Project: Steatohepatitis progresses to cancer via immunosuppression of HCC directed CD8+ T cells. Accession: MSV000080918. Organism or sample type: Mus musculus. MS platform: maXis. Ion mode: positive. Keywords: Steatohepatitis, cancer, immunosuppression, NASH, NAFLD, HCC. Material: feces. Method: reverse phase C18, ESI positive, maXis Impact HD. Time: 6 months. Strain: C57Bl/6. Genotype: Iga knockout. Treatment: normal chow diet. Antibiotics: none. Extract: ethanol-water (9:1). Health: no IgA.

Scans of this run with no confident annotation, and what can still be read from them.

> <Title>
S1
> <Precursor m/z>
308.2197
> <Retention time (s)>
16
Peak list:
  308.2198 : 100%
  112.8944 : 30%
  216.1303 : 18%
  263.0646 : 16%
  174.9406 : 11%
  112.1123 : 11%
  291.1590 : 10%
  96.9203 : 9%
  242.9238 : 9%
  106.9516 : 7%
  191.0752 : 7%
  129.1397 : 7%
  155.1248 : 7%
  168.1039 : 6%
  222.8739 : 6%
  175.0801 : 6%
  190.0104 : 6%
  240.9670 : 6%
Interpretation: Small ions: 129.1397 C7H17N2+, 112.1123 C7H14N+.

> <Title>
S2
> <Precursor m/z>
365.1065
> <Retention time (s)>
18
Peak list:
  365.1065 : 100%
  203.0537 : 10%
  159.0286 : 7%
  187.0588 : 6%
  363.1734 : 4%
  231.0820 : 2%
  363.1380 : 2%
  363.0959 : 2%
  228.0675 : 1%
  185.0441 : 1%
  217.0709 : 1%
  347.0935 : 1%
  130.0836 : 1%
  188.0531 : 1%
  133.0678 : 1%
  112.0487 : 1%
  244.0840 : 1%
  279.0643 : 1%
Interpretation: Precursor loses C6H10O5 to 203.0537. Peaks explained: 203.0537 C6H12NaO6+, 187.0588 C6H12NaO5+, 185.0441 C8H9O5+, 159.0286 C6H7O5+. Likely formula C12H22O11 ([M+Na]+, ion C12H22NaO11+). Class: Organooxygen compounds. Confidence 0.71.

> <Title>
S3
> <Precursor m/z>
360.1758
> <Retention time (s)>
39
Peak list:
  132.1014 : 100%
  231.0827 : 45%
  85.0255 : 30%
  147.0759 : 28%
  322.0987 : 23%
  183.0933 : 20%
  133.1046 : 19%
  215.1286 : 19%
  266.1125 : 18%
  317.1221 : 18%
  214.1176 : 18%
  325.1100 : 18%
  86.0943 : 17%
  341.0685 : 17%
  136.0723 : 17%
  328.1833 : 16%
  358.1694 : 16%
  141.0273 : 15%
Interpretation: Precursor loses C6H10O4 to 214.1176. Small ions: 147.0759 C5H11N2O3+.
